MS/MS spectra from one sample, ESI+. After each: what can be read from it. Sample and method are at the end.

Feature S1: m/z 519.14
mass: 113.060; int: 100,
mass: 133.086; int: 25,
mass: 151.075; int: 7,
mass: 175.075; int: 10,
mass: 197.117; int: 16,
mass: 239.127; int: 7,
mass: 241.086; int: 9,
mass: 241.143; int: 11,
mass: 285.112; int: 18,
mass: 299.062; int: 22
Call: Reads as metal adduct ion. This scan alone may not settle the call. Estimated probability 0.77. Eluted at 990 s.

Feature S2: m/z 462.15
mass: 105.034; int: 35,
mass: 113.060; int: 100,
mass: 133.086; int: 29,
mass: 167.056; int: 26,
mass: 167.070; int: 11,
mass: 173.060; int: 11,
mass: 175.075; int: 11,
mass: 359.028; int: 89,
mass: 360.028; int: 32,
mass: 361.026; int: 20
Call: Reads as siloxane background ion. Estimated probability 0.95. Eluted at 991 s.

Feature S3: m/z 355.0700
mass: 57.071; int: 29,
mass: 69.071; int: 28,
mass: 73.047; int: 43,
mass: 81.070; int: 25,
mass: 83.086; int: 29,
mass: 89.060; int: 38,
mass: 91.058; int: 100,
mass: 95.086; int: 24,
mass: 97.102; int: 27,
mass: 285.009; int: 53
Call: Low-mass fragments fit 97.102 C7H13+, 95.086 C7H11+, 89.060 C4H9O2+, 83.086 C6H11+, 81.070 C6H9+, 69.071 C5H9+, 57.071 C4H9+. Possible markers: 89.060 (polyethylene glycol unit). No confident formula. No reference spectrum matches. Eluted at 992 s.

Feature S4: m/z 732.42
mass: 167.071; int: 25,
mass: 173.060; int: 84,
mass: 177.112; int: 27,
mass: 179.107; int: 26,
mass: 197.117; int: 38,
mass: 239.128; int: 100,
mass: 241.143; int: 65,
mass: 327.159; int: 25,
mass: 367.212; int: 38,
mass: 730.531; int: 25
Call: No confident formula. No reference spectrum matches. Eluted at 990 s.

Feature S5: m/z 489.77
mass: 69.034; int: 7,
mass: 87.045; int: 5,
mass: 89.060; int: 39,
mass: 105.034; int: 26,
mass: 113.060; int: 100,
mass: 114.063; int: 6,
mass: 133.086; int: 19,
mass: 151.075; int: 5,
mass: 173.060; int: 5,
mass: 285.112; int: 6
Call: Low-mass fragments fit 113.060 C6H9O2+, 89.060 C4H9O2+, 87.045 C4H7O2+, 69.034 C4H5O+. Possible markers: 89.060 (polyethylene glycol unit). No confident formula. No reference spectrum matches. Eluted at 991 s.

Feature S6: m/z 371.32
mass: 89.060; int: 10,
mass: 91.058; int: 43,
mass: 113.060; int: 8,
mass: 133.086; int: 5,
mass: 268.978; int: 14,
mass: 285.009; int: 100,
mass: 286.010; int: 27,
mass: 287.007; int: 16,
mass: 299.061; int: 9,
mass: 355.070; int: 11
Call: Reads as siloxane background ion. Estimated probability 0.95. Eluted at 992 s.

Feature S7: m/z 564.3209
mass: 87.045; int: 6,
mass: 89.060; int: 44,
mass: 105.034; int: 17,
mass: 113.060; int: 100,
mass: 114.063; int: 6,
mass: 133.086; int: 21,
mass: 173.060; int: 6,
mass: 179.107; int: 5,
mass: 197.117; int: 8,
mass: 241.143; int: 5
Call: Low-mass fragments fit 113.060 C6H9O2+, 89.060 C4H9O2+, 87.045 C4H7O2+. Possible markers: 89.060 (polyethylene glycol unit). No confident formula. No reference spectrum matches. Eluted at 989 s.

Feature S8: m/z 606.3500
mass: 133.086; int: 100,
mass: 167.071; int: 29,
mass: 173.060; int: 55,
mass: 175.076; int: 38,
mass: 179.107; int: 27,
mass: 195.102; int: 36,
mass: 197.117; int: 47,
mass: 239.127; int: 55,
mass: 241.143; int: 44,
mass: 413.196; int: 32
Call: No confident formula. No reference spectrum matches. Eluted at 990 s.

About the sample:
Organism: Theonella swinhoei
Instrument: Q Exactive
Preparation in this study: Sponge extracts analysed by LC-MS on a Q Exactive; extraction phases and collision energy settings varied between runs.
Study: Theonella swinhoei (white chemotype)
Repository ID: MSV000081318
